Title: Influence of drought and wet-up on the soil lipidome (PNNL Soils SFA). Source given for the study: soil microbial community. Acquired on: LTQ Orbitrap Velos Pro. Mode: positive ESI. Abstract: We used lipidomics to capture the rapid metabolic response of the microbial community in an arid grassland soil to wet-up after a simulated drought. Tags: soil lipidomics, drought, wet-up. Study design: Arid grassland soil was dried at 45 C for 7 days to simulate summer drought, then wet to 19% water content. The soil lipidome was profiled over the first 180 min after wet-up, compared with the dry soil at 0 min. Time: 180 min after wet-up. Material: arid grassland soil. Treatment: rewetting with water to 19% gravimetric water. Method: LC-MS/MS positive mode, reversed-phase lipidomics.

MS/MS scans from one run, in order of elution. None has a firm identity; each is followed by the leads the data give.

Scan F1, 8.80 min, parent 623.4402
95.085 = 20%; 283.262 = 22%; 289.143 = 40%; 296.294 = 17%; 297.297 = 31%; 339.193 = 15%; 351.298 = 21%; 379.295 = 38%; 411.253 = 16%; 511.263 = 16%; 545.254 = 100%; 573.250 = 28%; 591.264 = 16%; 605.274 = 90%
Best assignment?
Small ions: 95.085 C7H11+.

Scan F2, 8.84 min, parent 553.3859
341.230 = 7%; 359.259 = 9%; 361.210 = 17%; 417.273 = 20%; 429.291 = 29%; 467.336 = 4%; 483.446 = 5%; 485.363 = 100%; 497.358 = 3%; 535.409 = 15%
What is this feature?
C35H53O5+; most likely C35H52O5 as [M+H]+. No structure assigned. Likely class: Prenol lipids. A better scan would help confirm this.
Peak assignments: 485.363: C31H49O4+ (C4H4O lost)
Structure candidates for C35H52O5 [M+H]+, most likely first: CC(C)=CCCC(C)=CCC12CC3CC(C(C)(C)O)C(CC=C(C)C)(C1=O)C(=O)C(C(=O)C(C)C)(C2=O)C3(C)C 13%; not listed 87%

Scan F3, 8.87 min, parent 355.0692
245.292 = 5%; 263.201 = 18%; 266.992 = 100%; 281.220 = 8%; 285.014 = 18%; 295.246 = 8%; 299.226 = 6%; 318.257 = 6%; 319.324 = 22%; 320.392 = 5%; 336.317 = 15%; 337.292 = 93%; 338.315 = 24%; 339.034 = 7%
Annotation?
Likely siloxane background ion. A better scan would help confirm this.

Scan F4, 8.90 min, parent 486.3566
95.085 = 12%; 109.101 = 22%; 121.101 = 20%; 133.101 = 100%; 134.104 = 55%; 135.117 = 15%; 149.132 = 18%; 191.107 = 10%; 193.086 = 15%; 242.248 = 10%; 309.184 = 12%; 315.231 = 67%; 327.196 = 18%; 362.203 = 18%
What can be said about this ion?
C30H48NO4+; most likely C30H44O4 as [M+NH4]+. No structure assigned.
Peak assignments: 95.085: C7H11+; 109.101: C8H13+; 121.101: C9H13+; 133.101: C10H13+; 135.117: C10H15+; 149.132: C11H17+; 193.086: C11H13O3+; 315.231: C21H31O2+; 327.196: C21H27O3+

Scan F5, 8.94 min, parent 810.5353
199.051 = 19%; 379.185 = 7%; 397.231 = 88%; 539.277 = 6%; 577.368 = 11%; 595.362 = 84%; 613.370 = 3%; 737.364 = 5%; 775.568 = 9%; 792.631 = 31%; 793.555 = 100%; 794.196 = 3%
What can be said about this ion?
Composition C44H76NO12+; not identified further. A better scan would help confirm this.

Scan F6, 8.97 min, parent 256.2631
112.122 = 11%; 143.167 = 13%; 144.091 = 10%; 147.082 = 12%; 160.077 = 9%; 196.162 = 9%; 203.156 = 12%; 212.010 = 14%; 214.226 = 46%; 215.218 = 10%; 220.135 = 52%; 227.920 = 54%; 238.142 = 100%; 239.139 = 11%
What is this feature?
Best ion formula, uncertain: C16H34NO+. A better scan would help confirm this. Some main peaks are unassigned, so the spectrum may be mixed.

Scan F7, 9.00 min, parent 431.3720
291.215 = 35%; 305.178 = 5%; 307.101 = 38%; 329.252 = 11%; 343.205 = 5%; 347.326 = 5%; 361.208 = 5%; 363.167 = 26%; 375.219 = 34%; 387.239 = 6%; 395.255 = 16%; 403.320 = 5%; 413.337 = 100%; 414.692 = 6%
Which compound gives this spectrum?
Best ion formula, uncertain: C25H51O5+. Another ion of the same compound would help confirm this. Some main peaks are unassigned, so the spectrum may be mixed.

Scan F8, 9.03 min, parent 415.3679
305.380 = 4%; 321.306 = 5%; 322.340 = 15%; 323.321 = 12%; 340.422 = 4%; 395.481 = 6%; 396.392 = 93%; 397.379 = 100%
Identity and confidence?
Best ion formula, uncertain: C25H49O4+. The selected precursor is its M+2 isotope peak.

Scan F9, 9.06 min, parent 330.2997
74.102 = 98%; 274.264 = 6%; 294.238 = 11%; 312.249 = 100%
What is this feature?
Composition C19H40NO3+; not identified further. A better scan would help confirm this. Some main peaks are unassigned, so the spectrum may be mixed.

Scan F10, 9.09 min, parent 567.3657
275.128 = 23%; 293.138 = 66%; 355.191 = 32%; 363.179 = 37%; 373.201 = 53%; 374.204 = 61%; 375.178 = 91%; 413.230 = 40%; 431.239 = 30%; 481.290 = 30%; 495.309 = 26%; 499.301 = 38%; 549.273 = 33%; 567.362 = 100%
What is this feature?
Not annotated.

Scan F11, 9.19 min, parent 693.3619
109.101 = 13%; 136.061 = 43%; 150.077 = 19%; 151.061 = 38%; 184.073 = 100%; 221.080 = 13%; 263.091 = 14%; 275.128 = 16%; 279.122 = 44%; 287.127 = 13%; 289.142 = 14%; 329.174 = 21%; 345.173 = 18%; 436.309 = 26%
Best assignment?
Small ions: 151.061 C6H7N4O+, 150.077 C6H8N5+, 136.061 C5H6N5+, 109.101 C8H13+.

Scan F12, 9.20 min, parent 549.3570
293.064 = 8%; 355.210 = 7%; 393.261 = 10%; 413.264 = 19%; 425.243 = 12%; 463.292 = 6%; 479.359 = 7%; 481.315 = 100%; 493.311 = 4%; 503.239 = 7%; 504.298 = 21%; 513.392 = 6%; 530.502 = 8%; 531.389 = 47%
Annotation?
Best ion formula, uncertain: C36H45N4O+. A better scan would help confirm this. Some main peaks are unassigned, so the spectrum may be mixed.

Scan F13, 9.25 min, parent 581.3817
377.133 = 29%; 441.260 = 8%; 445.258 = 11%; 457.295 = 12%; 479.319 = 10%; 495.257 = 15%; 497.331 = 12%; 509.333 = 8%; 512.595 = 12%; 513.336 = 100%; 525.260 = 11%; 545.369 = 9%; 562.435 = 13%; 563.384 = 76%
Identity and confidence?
Best ion formula, uncertain: C36H53O6+. A better scan would help confirm this.

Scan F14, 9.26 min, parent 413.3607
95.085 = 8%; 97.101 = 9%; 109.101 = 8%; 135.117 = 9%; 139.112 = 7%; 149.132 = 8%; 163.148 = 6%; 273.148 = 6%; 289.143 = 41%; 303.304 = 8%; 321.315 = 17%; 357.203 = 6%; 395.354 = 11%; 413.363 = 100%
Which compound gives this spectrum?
Composition C25H49O4+; not identified further.
Peak assignments: 95.085: C7H11+; 97.101: C7H13+; 109.101: C8H13+; 135.117: C10H15+; 139.112: C9H15O+; 149.132: C11H17+; 163.148: C12H19+; 303.304: C22H39+; 321.315: C22H41O+ (C3H8O3 lost); 413.363: precursor

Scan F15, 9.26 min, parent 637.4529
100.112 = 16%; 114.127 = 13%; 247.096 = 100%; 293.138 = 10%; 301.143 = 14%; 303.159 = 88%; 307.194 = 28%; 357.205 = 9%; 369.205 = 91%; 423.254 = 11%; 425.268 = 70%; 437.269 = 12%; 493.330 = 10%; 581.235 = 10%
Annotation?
Small ions: 114.127 C7H16N+, 100.112 C6H14N+.

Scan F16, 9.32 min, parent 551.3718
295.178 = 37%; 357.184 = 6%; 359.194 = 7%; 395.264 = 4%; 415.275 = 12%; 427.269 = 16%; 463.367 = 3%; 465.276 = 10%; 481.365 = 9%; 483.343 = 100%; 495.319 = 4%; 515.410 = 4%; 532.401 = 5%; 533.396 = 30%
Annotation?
Best ion formula, uncertain: C35H51O5+. A better scan would help confirm this. Some main peaks are unassigned, so the spectrum may be mixed.

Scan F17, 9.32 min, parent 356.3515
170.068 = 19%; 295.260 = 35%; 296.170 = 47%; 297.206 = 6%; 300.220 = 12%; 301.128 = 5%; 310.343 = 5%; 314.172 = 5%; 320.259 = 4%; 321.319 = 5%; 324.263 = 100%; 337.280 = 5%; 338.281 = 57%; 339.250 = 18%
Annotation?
Best ion formula, uncertain: C22H46NO2+. Some main peaks are unassigned, so the spectrum may be mixed.

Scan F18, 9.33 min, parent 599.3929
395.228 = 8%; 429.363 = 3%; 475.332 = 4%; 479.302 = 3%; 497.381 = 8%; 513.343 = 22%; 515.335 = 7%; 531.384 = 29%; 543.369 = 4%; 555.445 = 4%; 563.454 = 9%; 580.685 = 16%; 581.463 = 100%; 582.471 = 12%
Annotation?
Best ion formula, uncertain: C36H55O7+. A better scan would help confirm this. Some main peaks are unassigned, so the spectrum may be mixed.

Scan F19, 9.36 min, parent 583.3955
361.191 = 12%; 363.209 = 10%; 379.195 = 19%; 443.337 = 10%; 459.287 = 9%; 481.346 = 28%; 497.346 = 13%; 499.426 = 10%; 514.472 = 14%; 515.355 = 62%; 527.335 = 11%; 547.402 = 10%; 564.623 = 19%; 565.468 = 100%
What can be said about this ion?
Best ion formula, uncertain: C36H55O6+. A better scan would help confirm this. Some main peaks are unassigned, so the spectrum may be mixed.

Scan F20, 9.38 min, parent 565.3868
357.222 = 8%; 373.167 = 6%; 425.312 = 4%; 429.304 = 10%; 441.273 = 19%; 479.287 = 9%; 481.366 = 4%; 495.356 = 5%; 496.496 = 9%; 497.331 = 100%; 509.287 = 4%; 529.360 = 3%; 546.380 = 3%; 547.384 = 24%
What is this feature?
Best ion formula, uncertain: C36H53O5+. A better scan would help confirm this. Some main peaks are unassigned, so the spectrum may be mixed.

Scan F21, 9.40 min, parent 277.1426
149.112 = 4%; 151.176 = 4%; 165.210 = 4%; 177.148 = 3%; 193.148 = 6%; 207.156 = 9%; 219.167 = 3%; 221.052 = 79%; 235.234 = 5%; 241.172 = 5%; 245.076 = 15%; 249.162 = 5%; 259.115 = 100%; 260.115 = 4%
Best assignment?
Composition C16H21O4+; not identified further. A better scan would help confirm this. Some main peaks are unassigned, so the spectrum may be mixed.

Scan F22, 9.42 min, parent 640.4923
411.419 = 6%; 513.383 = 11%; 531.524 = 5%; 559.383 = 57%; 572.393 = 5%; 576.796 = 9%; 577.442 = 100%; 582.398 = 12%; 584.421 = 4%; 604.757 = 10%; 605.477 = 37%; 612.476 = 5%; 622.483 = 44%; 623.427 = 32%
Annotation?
Best ion formula, uncertain: C40H66NO5+. Some main peaks are unassigned, so the spectrum may be mixed.

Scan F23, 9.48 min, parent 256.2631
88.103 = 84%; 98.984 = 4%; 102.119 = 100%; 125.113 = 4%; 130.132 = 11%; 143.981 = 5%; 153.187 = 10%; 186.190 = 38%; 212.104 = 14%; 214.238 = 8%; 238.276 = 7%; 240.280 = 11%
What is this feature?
Best ion formula, uncertain: C16H34NO+. A better scan would help confirm this. Some main peaks are unassigned, so the spectrum may be mixed.

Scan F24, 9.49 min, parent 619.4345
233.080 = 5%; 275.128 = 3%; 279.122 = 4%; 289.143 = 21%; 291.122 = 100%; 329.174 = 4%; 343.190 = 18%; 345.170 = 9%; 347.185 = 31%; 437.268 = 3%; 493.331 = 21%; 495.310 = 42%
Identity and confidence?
Formula candidates: C40H59O5+ (score 0.71, explains 100%). The first would be C40H58O5 as [M+H]+. Assuming C40H59O5+: assigned ions: 495.310 C31H43O5+, 493.331 C32H45O4+, 347.185 C20H27O5+, 345.170 C20H25O5+, 343.190 C21H27O4+, 329.174 C20H25O4+, 291.122 C16H19O5+, 289.143 C17H21O4+, 233.080 C13H13O4+.

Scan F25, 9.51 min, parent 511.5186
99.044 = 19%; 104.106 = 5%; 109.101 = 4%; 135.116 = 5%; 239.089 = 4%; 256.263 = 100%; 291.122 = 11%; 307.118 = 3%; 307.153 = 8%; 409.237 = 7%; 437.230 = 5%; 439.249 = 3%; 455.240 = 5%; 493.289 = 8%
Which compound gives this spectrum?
Best ion formula, uncertain: C32H67N2O2+.
Peak assignments: 99.044: C5H7O2+; 104.106: C5H14NO+; 135.116: C10H15+; 256.263: C16H34NO+

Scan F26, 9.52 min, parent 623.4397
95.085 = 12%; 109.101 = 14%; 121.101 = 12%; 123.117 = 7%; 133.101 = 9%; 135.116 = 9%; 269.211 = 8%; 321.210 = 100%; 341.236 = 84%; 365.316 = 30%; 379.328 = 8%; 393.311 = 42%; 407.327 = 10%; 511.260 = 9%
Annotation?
Best ion formula, uncertain: C38H59N2O5+. A better scan would help confirm this.

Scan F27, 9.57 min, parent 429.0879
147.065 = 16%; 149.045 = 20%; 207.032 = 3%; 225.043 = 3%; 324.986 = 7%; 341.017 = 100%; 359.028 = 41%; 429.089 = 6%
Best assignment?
Likely siloxane background ion.

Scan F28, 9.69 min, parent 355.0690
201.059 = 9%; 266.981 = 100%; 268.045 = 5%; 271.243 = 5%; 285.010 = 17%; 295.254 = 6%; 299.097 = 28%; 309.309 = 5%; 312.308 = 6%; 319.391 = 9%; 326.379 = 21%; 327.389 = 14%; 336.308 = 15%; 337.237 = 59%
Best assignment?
Likely siloxane background ion. A better scan would help confirm this.

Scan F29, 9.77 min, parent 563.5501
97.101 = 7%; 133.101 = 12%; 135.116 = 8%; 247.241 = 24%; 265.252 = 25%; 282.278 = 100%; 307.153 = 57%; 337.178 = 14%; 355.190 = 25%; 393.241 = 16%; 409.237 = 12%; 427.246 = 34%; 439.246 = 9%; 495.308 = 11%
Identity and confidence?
Composition C36H71N2O2+; not identified further. A better scan would help confirm this.
